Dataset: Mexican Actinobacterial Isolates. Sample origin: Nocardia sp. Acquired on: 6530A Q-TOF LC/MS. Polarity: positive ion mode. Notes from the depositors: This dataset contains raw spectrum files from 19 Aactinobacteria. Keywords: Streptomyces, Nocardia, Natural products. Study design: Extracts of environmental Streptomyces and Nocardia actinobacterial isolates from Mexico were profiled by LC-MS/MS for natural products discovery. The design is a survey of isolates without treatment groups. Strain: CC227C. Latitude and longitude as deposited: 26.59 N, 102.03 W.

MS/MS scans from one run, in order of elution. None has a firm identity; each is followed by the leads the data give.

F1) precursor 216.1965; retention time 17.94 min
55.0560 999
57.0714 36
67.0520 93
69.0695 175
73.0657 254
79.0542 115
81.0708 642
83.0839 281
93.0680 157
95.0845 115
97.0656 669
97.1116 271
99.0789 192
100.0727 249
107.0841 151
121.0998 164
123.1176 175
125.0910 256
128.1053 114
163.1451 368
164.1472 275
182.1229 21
The ion is C12H26NO2+. A better scan would help confirm this. (p = 0.97).
Peak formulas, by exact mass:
55.0560 = C4H7+
69.0695 = C5H9+
73.0657 = C4H9O+
79.0542 = C6H7+
81.0708 = C6H9+
83.0839 = C6H11+
93.0680 = C7H9+
95.0845 = C7H11+
97.0656 = C6H9O+
99.0789 = C6H11O+
107.0841 = C8H11+
121.0998 = C9H13+
123.1176 = C9H15+
128.1053 = C7H14NO+

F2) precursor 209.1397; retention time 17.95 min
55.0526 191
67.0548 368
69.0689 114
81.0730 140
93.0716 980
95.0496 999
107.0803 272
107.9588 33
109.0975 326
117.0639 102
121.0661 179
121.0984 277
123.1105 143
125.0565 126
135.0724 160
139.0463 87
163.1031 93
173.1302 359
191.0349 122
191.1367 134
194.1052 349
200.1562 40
Small ions: 93.0716 C7H9+. Candidate ion formulas, none certain: C9H21O5+ (score 0.16, explains 39%). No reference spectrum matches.

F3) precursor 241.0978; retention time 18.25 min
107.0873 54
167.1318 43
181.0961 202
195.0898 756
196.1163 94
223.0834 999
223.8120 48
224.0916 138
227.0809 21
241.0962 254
The ion is C14H13N2O2+.

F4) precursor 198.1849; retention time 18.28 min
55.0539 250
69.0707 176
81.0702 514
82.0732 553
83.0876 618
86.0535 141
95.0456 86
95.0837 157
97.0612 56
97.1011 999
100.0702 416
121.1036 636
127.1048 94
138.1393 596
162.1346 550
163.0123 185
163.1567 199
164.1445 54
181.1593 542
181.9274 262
The ion is C12H24NO+. Some main peaks are unassigned, so the spectrum may be mixed.

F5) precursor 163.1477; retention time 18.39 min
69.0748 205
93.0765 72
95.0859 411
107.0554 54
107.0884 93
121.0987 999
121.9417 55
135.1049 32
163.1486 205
Ion formula probably C12H19+. Some main peaks are unassigned, so the spectrum may be mixed.

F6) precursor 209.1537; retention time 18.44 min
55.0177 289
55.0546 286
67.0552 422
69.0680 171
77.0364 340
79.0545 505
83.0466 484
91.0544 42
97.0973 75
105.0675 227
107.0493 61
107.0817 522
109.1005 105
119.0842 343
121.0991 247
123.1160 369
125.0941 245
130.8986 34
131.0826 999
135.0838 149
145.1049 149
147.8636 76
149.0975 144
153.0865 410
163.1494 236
The ion is C13H21O2+. (p = 0.98).
Peak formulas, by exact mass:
55.0177 = C3H3O+
55.0546 = C4H7+
67.0552 = C5H7+
69.0680 = C5H9+
79.0545 = C6H7+
91.0544 = C7H7+
107.0493 = C7H7O+
109.1005 = C8H13+
119.0842 = C9H11+
121.0991 = C9H13+
123.1160 = C9H15+
125.0941 = C8H13O+
149.0975 = C10H13O+
163.1494 = C12H19+

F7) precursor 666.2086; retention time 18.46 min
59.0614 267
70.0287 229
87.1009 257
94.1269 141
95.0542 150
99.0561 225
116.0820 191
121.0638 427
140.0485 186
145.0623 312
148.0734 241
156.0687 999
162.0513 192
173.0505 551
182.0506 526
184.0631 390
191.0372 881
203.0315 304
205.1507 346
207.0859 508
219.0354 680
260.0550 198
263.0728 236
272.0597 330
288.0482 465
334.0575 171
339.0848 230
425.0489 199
Small ions: 99.0561 C4H7N2O+, 70.0287 C3H4NO+, 59.0614 C2H7N2+. No confident formula. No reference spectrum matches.

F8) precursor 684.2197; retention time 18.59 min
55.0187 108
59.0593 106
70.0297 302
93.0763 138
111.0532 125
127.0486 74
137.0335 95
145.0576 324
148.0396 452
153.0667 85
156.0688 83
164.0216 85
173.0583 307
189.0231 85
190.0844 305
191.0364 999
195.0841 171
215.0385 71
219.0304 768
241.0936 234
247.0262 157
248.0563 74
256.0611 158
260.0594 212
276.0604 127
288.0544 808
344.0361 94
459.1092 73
Small ions: 70.0297 C3H4NO+, 59.0593 C2H7N2+, 55.0187 C3H3O+. No confident formula. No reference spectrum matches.

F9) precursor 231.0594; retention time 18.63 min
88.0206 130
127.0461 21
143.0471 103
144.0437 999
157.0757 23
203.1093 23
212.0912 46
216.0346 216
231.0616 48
Ion C12H11N2OS+, likely [M+H]+ of C12H10N2OS; structure open. (p = 0.75).
Peak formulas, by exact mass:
88.0206 = C3H6NS+
143.0471 = C10H7O+
144.0437 = C9H6NO+

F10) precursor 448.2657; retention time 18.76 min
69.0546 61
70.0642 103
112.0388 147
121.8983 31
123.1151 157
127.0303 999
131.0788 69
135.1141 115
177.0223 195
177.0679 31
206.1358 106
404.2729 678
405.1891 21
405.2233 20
Mass differences fit CO2 to 404.2729. Small ions: 70.0642 C4H8N+. No confident formula. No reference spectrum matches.

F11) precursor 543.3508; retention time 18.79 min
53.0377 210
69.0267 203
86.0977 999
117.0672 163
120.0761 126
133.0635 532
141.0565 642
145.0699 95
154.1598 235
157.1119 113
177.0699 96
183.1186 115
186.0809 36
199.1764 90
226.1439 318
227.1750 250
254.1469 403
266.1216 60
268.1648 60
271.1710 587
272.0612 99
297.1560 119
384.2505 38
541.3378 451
Small ions: 154.1598 C10H20N+, 86.0977 C5H12N+. Often a marker: 86.0977 (leucine or isoleucine immonium); isomers are possible. No confident formula. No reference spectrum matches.

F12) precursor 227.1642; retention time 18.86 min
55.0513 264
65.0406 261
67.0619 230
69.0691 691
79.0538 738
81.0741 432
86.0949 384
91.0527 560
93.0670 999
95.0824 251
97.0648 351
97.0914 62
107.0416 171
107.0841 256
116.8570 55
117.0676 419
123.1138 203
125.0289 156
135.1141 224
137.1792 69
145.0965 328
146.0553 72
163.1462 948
Mass differences fit CH2O2 + H2O to 163.1462. Small ions: 69.0691 C5H9+. No confident formula. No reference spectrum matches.

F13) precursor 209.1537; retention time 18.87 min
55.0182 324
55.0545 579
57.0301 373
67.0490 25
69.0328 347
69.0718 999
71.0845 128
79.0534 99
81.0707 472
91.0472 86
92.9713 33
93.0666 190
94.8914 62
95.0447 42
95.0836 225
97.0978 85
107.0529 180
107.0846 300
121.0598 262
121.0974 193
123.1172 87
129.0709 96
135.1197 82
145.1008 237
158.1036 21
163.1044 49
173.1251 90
The ion is C13H21O2+. (p = 0.98).
Peak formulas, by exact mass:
55.0182 = C3H3O+
55.0545 = C4H7+
69.0328 = C4H5O+
71.0845 = C5H11+
79.0534 = C6H7+
81.0707 = C6H9+
95.0836 = C7H11+
107.0846 = C8H11+
123.1172 = C9H15+
129.0709 = C10H9+
145.1008 = C11H13+

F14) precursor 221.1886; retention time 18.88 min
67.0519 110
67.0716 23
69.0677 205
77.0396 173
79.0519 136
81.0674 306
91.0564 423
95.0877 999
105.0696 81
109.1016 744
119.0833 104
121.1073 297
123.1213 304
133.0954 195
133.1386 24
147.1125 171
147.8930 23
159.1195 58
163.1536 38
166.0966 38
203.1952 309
The ion is C15H25O+. Some main peaks are unassigned, so the spectrum may be mixed.

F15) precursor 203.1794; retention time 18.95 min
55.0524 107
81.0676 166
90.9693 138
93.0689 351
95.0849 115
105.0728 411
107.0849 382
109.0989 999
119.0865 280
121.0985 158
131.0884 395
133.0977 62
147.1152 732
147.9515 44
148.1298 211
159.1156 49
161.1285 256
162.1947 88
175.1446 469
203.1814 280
The ion is C15H23+. A better scan would help confirm this. Some main peaks are unassigned, so the spectrum may be mixed.

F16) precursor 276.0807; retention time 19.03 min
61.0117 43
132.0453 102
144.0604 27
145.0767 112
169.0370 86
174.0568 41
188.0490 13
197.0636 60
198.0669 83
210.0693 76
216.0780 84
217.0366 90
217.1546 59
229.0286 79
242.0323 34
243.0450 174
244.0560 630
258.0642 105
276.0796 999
[M+H]+ of C13H13N3O2S, probably Collismycin A, COc1cc(-c2ccccn2)nc(C=NO)c1SC. Likely class: Pyridines and derivatives. (p = 0.85).
Possible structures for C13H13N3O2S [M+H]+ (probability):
Collismycin A, COc1cc(-c2ccccn2)nc(C=NO)c1SC (0.85)
other (0.15)
Peak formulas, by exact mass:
61.0117 = C2H5S+
132.0453 = C8H6NO+
145.0767 = C9H9N2+
210.0693 = C9H12N3OS+
244.0560 = C12H10N3OS+
276.0796 = C13H14N3O2S+ precursor

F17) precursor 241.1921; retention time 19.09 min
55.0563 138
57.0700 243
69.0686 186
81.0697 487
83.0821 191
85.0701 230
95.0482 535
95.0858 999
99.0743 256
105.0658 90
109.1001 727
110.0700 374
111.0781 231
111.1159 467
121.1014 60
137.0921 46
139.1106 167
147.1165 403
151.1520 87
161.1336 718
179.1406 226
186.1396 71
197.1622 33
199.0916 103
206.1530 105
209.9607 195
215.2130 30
Ion formula probably C13H25N2O2+. A better scan would help confirm this. (p = 0.74).
Peak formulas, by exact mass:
57.0700 = C4H9+
69.0686 = C5H9+
81.0697 = C6H9+
95.0482 = C6H7O+
95.0858 = C7H11+
105.0658 = C3H9N2O2+
109.1001 = C8H13+
111.1159 = C8H15+
121.1014 = C9H13+
139.1106 = C9H15O+
147.1165 = C11H15+
161.1336 = C12H17+
179.1406 = C12H19O+
206.1530 = C13H20NO+

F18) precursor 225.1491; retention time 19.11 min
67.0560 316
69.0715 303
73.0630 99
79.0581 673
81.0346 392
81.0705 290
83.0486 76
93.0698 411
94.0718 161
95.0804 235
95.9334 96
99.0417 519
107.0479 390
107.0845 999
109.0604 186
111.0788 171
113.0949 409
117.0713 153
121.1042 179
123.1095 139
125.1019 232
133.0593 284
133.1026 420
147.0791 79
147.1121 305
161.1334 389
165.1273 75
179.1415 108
Ion formula probably C13H21O3+. (p = 0.84).
Peak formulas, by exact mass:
67.0560 = C5H7+
69.0715 = C5H9+
73.0630 = C4H9O+
81.0346 = C5H5O+
81.0705 = C6H9+
83.0486 = C5H7O+
93.0698 = C7H9+
107.0479 = C7H7O+
107.0845 = C8H11+
111.0788 = C7H11O+
113.0949 = C7H13O+
117.0713 = C9H9+
133.1026 = C10H13+
147.0791 = C10H11O+
161.1334 = C12H17+
165.1273 = C11H17O+
179.1415 = C12H19O+

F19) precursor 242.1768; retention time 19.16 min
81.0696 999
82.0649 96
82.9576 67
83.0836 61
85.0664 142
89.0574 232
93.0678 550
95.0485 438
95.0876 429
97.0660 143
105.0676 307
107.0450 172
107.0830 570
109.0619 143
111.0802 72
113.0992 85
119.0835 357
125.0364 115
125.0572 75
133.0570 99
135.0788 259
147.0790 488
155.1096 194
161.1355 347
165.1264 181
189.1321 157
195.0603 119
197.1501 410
The ion is C13H24NO3+. Some main peaks are unassigned, so the spectrum may be mixed.
